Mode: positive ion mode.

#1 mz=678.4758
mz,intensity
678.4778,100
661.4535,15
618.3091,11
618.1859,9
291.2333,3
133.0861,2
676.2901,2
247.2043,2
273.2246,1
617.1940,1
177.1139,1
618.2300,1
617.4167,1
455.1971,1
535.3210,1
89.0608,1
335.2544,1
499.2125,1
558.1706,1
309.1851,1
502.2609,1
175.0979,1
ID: The ion is C35H68NO11+. This scan alone may not settle the call. RT 1.4 min.

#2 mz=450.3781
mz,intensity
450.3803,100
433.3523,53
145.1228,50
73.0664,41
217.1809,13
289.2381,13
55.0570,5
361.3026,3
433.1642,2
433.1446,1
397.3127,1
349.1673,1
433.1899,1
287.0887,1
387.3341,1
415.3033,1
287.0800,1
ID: [M+NH4]+ of C24H48O6; best candidate, uncertain: 1,6,11,16,21,26-hexaoxacyclotriacontane, C1CCOCCCCOCCCCOCCCCOCCCCOCCCCOC1. Class: Organooxygen compounds. Estimated probability 0.67. RT 1.5 min.
Peak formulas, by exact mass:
m/z 450.3803 C24H52NO6+ precursor
m/z 433.3523 C24H49O6+ loss of NH3
m/z 289.2381 C16H33O4+
m/z 217.1809 C12H25O3+
m/z 145.1228 C8H17O2+
Candidates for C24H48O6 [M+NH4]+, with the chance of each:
1,6,11,16,21,26-hexaoxacyclotriacontane, C1CCOCCCCOCCCCOCCCCOCCCCOCCCCOC1 (0.67)
something else (0.33)

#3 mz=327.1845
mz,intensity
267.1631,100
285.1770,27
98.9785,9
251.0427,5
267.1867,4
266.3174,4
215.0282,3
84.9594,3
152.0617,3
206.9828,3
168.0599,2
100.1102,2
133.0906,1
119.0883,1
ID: Reads as metal adduct ion. Estimated probability 0.59. RT 1.5 min.

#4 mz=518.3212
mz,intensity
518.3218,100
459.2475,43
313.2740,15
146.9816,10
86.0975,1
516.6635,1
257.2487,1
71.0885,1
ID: A weak lead: LPC 16:0, C24H50NO7P, [M+Na]+. Estimated probability 0.63. RT 1.5 min.
Peak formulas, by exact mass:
m/z 518.3218 C24H50NNaO7P+ precursor
m/z 459.2475 C21H41NaO7P+ loss of C3H9N
m/z 313.2740 C19H37O3+
m/z 146.9816 C2H5NaO4P+

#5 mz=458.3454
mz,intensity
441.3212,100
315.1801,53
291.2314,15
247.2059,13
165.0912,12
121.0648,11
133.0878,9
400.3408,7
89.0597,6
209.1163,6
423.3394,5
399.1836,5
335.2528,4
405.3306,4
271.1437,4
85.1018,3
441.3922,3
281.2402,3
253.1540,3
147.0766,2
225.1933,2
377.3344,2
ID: Precursor loses NH3 to 441.3212. Ranked ion formulas (unconfirmed): C25H48NO6+ (71% of fragment height). Top candidate: [M+NH4]+ of C25H44O6. If C25H48NO6+: main product ions: 441.3212 C25H45O6+, 400.3408 C23H46NO4+, 315.1801 C16H27O6+, 247.2059 C17H27O+, 209.1163 C12H17O3+, 165.0912 C10H13O2+, 121.0648 C8H9O+. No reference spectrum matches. RT 1.6 min.

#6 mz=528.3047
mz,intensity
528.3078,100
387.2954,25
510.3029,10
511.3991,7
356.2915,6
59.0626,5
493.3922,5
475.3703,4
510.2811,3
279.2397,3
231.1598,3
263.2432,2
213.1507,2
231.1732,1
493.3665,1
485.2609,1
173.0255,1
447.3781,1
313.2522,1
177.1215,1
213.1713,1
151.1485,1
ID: The ion is C27H47NO7P+. This scan alone may not settle the call. RT 1.6 min.

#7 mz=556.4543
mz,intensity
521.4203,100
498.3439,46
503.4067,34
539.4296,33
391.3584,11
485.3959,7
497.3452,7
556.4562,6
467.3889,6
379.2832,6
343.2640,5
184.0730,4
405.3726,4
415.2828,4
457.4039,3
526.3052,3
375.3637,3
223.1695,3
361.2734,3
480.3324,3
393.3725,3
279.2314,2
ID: Ion formula probably C32H62NO6+. Estimated probability 0.59. RT 1.6 min.
Peak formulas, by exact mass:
m/z 556.4562 C32H62NO6+ precursor
m/z 539.4296 C32H59O6+ loss of NH3
m/z 521.4203 C32H57O5+ loss of H2O + NH3
m/z 467.3889 C32H51O2+ loss of H11NO4
m/z 405.3726 C27H49O2+
m/z 391.3584 C26H47O2+
Candidates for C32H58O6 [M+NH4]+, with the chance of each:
13,20-dioxodotriacontanedioic acid, O=C(O)CCCCCCCCCCCC(=O)CCCCCCC(=O)CCCCCCCCCCCC(=O)O (0.34)
something else (0.66)

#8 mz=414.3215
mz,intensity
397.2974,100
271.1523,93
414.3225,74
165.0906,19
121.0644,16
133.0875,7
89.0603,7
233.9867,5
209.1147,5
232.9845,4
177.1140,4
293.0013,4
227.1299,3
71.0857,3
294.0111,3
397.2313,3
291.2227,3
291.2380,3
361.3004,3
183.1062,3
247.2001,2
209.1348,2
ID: Ion C23H44NO5+, likely [M+NH4]+ of C23H40O5; structure open. This scan alone may not settle the call. Estimated probability 0.86. RT 1.6 min.
Peak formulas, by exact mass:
m/z 414.3225 C23H44NO5+ precursor
m/z 397.2974 C23H41O5+ loss of NH3
m/z 165.0906 C10H13O2+
m/z 121.0644 C8H9O+
Candidates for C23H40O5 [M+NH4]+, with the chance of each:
CCCCCCC(C)(C)c1ccc(OCCOCCOCCOCCO)cc1 (0.33)
nonoxynol 4, CCCCCCCCCc1ccc(OCCOCCOCCOCCO)cc1 (0.08)
something else (0.59)

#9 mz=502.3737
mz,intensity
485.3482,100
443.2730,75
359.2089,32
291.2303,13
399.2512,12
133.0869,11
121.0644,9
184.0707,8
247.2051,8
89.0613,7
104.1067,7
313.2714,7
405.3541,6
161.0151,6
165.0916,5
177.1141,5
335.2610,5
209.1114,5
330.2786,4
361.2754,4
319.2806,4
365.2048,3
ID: Ion formula probably C27H52NO7+. Estimated probability 0.52. RT 1.6 min.
Peak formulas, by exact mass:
m/z 485.3482 C27H49O7+ loss of NH3
m/z 359.2089 C18H31O7+
m/z 247.2051 C17H27O+
m/z 165.0916 C10H13O2+
m/z 121.0644 C8H9O+
Candidates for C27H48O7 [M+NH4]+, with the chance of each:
CCCCCCCCCc1ccc(OCCOCCOCCOCCOCCOCCO)cc1 (0.38)
something else (0.62)

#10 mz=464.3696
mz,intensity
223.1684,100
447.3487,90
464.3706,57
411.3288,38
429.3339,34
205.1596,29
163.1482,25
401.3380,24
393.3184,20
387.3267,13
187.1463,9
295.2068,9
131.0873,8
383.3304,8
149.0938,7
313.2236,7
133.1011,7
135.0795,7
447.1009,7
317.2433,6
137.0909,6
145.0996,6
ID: Precursor loses H2O + NH3 to 429.3339. Fragments with one fitting formula: 163.1482 C12H19+, 133.1011 C10H13+. Ranked ion formulas (unconfirmed): C28H50NO4+ (62% of fragment height). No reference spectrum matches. RT 1.8 min.

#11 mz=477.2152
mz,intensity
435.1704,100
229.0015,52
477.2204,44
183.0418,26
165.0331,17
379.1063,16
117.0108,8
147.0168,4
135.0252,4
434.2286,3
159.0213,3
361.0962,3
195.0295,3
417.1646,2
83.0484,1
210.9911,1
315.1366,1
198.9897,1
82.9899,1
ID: Ion formula probably C22H39O7P2+. Estimated probability 0.74. RT 1.8 min.
Peak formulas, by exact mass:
m/z 477.2204 C22H39O7P2+ precursor
m/z 435.1704 C19H33O7P2+ loss of C3H6
m/z 379.1063 C15H25O7P2+ loss of C7H14
m/z 229.0015 C5H11O6P2+

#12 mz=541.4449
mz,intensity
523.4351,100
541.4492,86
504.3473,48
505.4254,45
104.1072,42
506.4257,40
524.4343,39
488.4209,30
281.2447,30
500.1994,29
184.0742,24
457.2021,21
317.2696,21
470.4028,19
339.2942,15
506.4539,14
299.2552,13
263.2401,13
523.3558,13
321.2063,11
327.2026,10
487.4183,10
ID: Ion formula probably C32H61O6+. This scan alone may not settle the call. RT 1.8 min.

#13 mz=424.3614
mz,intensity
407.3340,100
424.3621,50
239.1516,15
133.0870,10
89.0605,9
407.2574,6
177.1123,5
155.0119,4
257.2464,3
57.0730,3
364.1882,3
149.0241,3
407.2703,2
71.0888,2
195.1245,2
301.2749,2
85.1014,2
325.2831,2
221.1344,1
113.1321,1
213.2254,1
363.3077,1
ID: Fragments with one fitting formula: 133.0870 C6H13O3+, 89.0605 C4H9O2+. Ranked ion formulas (unconfirmed): C26H50NOS+ (30% of fragment height). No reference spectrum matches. RT 1.9 min.

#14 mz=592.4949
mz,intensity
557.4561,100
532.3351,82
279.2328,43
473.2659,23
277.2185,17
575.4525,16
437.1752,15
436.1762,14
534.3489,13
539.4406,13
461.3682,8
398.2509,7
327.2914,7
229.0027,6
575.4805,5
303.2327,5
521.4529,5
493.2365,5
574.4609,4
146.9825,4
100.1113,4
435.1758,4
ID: Ion formula probably C36H66NO5+. RT 1.9 min.

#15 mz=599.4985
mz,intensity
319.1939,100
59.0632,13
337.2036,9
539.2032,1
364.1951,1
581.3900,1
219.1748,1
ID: Ion formula probably C34H67N2O6+. Another ion of the same compound would help confirm this. RT 1.9 min.

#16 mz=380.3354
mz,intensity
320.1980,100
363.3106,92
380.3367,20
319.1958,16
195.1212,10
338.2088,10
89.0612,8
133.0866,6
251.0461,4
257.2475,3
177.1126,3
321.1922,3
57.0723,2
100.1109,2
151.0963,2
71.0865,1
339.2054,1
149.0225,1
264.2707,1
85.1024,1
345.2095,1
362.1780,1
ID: Ion formula probably C20H46NO5+. Another ion of the same compound would help confirm this. Much of the strong signal is not assigned to this ion. RT 1.9 min.

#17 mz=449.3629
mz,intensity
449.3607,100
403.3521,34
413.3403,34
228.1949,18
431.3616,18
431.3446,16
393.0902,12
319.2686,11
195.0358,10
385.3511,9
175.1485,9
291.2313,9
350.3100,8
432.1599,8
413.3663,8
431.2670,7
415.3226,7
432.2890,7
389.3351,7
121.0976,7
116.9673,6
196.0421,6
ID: Ion formula probably C28H49O4+. RT 1.9 min.

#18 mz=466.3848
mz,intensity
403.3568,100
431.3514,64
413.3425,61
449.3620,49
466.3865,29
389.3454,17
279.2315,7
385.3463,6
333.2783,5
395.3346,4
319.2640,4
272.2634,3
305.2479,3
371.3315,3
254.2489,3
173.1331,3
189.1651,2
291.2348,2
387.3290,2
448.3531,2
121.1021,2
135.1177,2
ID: A weak lead: FA 28:4;O2, C28H48O4, [M+NH4]+. Estimated probability 0.59. RT 1.9 min.
Peak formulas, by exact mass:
m/z 466.3865 C28H52NO4+ precursor
m/z 449.3620 C28H49O4+ loss of NH3
m/z 431.3514 C28H47O3+ loss of H2O + NH3
m/z 413.3425 C28H45O2+ loss of 2 H2O + NH3
m/z 403.3568 C27H47O2+ loss of CH5NO2
m/z 385.3463 C27H45O+ loss of CH7NO3
m/z 333.2783 C22H37O2+
m/z 279.2315 C18H31O2+

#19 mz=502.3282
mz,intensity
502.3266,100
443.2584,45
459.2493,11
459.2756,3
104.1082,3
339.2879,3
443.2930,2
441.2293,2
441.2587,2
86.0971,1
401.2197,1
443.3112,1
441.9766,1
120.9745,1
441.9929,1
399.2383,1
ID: Precursor loses C3H9N to 443.2584. Fragments with one fitting formula: 104.1082 C5H14NO+. No confident formula. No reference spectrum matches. RT 2.0 min.

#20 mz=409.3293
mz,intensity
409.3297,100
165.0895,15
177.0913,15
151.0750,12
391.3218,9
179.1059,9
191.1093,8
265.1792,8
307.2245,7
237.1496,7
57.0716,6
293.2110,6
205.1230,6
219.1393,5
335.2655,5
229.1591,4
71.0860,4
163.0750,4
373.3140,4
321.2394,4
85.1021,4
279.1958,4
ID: Precursor loses H2O to 391.3218. Fragments with one fitting formula: 85.1021 C6H13+, 71.0860 C5H11+. No confident formula. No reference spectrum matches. RT 2.0 min.

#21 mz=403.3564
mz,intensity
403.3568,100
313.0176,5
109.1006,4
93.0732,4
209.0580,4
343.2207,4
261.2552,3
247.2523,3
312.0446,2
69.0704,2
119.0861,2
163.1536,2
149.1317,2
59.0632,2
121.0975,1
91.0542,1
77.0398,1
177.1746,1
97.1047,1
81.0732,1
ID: Ion formula probably C27H47O2+. RT 2.1 min.

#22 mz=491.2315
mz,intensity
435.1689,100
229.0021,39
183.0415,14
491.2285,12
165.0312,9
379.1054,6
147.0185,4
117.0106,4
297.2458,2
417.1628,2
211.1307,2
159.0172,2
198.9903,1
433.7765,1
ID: Ion formula probably C23H41O7P2+. Class: Benzene and substituted derivatives. Estimated probability 0.59. RT 2.1 min.
Peak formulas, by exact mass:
m/z 491.2285 C23H41O7P2+ precursor
m/z 435.1689 C19H33O7P2+ loss of C4H8
m/z 379.1054 C15H25O7P2+
m/z 229.0021 C5H11O6P2+
m/z 165.0312 C5H10O4P+

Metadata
Sample origin: Homo sapiens
Material: blood plasma
Time: baseline before first ECT
Clinical group: treatment-resistant depression
Treatment: electroconvulsive therapy
Method: QTOF positive mode
Study: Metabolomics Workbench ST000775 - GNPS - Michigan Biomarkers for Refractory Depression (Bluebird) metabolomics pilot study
Tags: Metabolomics Workbench, ST000775, MS analysis
